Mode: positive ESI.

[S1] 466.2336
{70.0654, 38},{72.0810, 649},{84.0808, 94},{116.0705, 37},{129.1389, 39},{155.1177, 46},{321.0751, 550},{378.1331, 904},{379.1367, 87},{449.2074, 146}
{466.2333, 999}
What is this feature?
Losses from the precursor: NH3 to 449.2074. Tentative formulas, best first: C26H32N3O5+, score 0.88. Under C26H32N3O5+: peaks explained: 449.2074 C26H29N2O5+, 378.1331 C22H20NO5+, 321.0751 C19H13O5+, 155.1177 C8H15N2O+, 129.1389 C7H17N2+, 116.0705 C5H10NO2+, 84.0808 C5H10N+, 72.0810 C4H10N+, 70.0654 C4H8N+. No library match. RT 2.6 min.

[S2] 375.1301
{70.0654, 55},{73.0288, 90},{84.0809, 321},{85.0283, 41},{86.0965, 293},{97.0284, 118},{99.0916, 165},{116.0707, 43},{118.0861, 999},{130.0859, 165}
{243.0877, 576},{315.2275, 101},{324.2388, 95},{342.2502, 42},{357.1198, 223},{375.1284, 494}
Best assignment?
Ion C17H19N4O6+, likely [M+H]+ of C17H18N4O6; structure open. This scan alone may not settle the call. Confidence 0.78. RT 2.6 min.
Possible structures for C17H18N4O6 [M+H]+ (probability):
- 27% Vitamin B2 aldehyde, Cc1cc2nc3c(=O)[nH]c(=O)nc-3n(CC(O)C(O)C(O)C=O)c2cc1C
- 10% Cc1cc2nc3c(=O)[nH]c(=O)nc-3n(CC3OC(O)C(O)C3O)c2cc1C
- 63% not listed
Assigned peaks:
- 70.0654 = C4H8N+
- 73.0288 = C3H5O2+
- 84.0809 = C5H10N+
- 85.0283 = C4H5O2+
- 86.0965 = C5H12N+
- 97.0284 = C5H5O2+
- 99.0916 = C5H11N2+
- 116.0707 = C5H10NO2+
- 118.0861 = C5H12NO2+
- 130.0859 = C6H12NO2+
- 243.0877 = C12H11N4O2+
- 357.1198 = C17H17N4O5+ loss of H2O
- 375.1284 = C17H19N4O6+ precursor

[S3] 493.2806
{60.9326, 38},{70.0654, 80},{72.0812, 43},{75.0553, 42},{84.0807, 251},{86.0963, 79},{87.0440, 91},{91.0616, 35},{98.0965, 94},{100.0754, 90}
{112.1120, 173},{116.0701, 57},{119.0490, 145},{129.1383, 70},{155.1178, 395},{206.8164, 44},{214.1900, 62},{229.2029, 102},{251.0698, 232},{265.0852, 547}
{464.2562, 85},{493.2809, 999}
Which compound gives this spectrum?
Tentatively O=C1C2c3cc(ccc3OC2c2ccc(O)cc2)C2CC(O)=NCCCN1CCCCNCCCN2 or a related isomer (C28H36N4O4, [M+H]+). Confidence 0.51. RT 2.7 min.
Possible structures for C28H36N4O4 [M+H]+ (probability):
- 37% O=C1C2c3cc(ccc3OC2c2ccc(O)cc2)C2CC(O)=NCCCN1CCCCNCCCN2
- 6% O=C1CC2NCCCNCCCCN(CCCN1)C(=O)C=Cc1ccc(O)c(c1)Oc1ccc2cc1
- 4% O=C1CC2NCCCCNCCCN(CCCN1)C(=O)C1c3cc2ccc3OC1c1ccc(O)cc1
- 4% O=C1CC2NCCCNCCCCN(CCCN1)C(=O)C1c3c(cccc32)OC1c1ccc(O)cc1
- 49% not listed
Assigned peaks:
- 70.0654 = C4H8N+
- 72.0812 = C4H10N+
- 75.0553 = C2H7N2O+
- 84.0807 = C5H10N+
- 86.0963 = C5H12N+
- 87.0440 = C4H7O2+
- 98.0965 = C6H12N+
- 100.0754 = C5H10NO+
- 112.1120 = C7H14N+
- 116.0701 = C5H10NO2+
- 119.0490 = C8H7O+
- 129.1383 = C7H17N2+
- 155.1178 = C8H15N2O+
- 229.2029 = C11H25N4O+
- 251.0698 = C16H11O3+
- 265.0852 = C17H13O3+
- 464.2562 = C27H34N3O4+ loss of CH3N
- 493.2809 = C28H37N4O4+ precursor

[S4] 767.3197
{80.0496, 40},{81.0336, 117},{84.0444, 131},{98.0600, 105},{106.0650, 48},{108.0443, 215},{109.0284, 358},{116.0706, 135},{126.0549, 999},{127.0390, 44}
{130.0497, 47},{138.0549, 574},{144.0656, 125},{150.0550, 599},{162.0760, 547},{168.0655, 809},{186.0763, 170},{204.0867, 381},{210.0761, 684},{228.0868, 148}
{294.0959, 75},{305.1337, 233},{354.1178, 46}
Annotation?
By mass alone: 144.0656 C6H10NO3+, 116.0706 C5H10NO2+, 84.0444 C4H6NO+, 81.0336 C5H5O+. No formula scored well. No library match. RT 2.7 min.

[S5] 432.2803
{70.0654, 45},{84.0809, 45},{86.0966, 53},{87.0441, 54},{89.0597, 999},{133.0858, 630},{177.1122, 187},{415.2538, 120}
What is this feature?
Likely Nonaethylene glycol, OCCOCCOCCOCCOCCOCCOCCOCCOCCO (C18H38O10, [M+NH4]+). Likely class: Organooxygen compounds. Confidence 0.87. RT 2.7 min.
Possible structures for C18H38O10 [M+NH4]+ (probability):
- 87% Nonaethylene glycol, OCCOCCOCCOCCOCCOCCOCCOCCOCCO
- 13% not listed
Assigned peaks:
- 87.0441 = C4H7O2+
- 89.0597 = C4H9O2+
- 133.0858 = C6H13O3+
- 177.1122 = C8H17O4+
- 415.2538 = C18H39O10+ loss of NH3

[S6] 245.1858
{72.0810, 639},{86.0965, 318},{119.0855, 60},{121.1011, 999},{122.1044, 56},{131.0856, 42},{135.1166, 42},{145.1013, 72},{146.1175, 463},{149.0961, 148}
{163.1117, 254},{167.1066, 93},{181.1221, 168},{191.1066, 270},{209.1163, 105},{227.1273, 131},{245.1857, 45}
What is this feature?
Ion C12H25N2O3+, likely [M+H]+ of C12H24N2O3; structure open. Likely class: Carboxylic acids and derivatives. This scan alone may not settle the call. Confidence 0.93. RT 2.7 min.
Assigned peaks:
- 72.0810 = C4H10N+
- 86.0965 = C5H12N+
- 119.0855 = C9H11+
- 121.1011 = C9H13+
- 131.0856 = C10H11+
- 135.1166 = C10H15+
- 145.1013 = C11H13+
- 146.1175 = C7H16NO2+ loss of C5H9NO
- 149.0961 = C10H13O+ loss of C2H12N2O2
- 163.1117 = C11H15O+ loss of CH10N2O2
- 167.1066 = C10H15O2+ loss of C2H10N2O
- 181.1221 = C11H17O2+ loss of CH8N2O
- 245.1857 = C12H25N2O3+ precursor

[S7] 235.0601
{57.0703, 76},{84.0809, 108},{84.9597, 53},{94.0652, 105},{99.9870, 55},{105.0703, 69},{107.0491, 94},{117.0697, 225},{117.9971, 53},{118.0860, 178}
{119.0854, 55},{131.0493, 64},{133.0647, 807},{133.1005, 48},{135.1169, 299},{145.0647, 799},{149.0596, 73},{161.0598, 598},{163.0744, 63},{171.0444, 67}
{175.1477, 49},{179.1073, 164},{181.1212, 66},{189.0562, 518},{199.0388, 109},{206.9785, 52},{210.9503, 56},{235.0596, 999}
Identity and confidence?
Losses from the precursor: 2 H2O to 199.0388, C2H2O3 to 161.0598. By mass alone: 118.0860 C5H12NO2+, 117.0697 C9H9+, 105.0703 C8H9+, 84.0809 C5H10N+, 57.0703 C4H9+. No formula scored well. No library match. RT 2.7 min.

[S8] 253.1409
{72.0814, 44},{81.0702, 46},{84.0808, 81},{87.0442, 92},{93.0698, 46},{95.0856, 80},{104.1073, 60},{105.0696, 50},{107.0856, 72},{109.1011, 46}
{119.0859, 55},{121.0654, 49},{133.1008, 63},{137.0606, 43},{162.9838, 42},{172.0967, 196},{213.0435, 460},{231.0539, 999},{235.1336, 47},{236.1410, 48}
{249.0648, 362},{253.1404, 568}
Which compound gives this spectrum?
Tentative composition C12H22NaO4+. This ion alone may not settle the call. Much of the strong signal is not assigned to this ion. RT 2.7 min.

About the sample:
Sample origin: Mus musculus
Mass spectrometer: Q Exactive
Preparation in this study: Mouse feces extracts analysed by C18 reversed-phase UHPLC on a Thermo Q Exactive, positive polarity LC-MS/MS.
Material: feces
Genotype: Fpr1 knockout
Medium: normal chow diet
Project: SEED - Fpr1
Keywords: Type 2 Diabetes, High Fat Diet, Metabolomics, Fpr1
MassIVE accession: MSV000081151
